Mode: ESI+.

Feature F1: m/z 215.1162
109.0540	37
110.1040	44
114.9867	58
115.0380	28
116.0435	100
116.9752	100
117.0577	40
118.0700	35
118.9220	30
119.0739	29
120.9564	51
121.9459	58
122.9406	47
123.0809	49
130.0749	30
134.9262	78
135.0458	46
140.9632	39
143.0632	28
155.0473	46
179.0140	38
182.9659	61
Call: Not annotated. RT 2366 s.

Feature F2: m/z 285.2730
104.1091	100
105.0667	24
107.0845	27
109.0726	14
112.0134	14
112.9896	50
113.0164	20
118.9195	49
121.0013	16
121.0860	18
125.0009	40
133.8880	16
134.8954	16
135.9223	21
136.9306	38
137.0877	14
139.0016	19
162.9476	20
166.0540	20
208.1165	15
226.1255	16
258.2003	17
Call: Unknown. RT 2244 s.

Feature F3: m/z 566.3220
104.1069	100	C5H14NO+
105.1077	5
106.1135	4
109.1033	5
135.1140	4
142.9484	6
184.0707	17
186.9704	4
222.9922	19
224.9963	6
228.0383	9	C7H12NNaO4P+
229.0340	4
242.9966	4
246.0461	59
282.0747	4
284.0611	22
405.1984	15	C17H35NaO7P+ (C11H15N lost)
406.1852	5
411.1604	4
417.1783	5
431.1995	6
433.2296	5	C19H39NaO7P+ (C9H11N lost)
Call: Ion formula probably C28H50NNaO7P+. RT 2260 s.

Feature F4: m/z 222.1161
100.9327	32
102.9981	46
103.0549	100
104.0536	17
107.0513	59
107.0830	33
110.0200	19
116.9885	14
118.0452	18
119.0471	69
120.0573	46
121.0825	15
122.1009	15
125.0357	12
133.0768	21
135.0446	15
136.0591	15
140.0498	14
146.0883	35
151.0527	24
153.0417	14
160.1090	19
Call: No annotation. RT 2392 s.

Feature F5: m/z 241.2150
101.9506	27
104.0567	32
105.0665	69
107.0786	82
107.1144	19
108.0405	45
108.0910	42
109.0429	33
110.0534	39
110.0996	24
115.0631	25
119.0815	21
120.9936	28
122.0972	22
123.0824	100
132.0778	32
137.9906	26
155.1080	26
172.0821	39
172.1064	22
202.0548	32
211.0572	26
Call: No confident match or formula. RT 2252 s.

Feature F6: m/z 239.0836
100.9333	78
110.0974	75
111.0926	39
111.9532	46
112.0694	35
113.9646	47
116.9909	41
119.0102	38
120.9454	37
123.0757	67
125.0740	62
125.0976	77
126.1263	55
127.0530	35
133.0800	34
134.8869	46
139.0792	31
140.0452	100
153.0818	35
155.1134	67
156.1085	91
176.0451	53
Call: Unknown. RT 2381 s.

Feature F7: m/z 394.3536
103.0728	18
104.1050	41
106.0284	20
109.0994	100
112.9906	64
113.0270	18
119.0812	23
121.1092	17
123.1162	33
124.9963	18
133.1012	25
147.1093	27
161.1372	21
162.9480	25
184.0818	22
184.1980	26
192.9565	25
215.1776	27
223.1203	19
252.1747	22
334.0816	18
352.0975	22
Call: Fragments with one fitting formula: 133.1012 C10H13+, 123.1162 C9H15+, 119.0812 C4H11N2O2+. RT 2236 s.

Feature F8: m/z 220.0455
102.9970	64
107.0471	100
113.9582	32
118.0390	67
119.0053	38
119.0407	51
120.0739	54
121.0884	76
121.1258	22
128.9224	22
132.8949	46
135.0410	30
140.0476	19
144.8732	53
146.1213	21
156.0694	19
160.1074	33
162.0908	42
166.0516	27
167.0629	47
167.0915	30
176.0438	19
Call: Fragments with one fitting formula: 118.0390 C6H4N3+. RT 2321 s.

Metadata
Listed for the study as a whole: rat, mouse
Instrument: 6530 QTOF/MS
Preparation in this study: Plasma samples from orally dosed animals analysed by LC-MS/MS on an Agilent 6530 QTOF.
Material: plasma
Dataset: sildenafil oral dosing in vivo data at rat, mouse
Keywords: sildenafil, in vivo, oral dosing, rat, mouse
MassIVE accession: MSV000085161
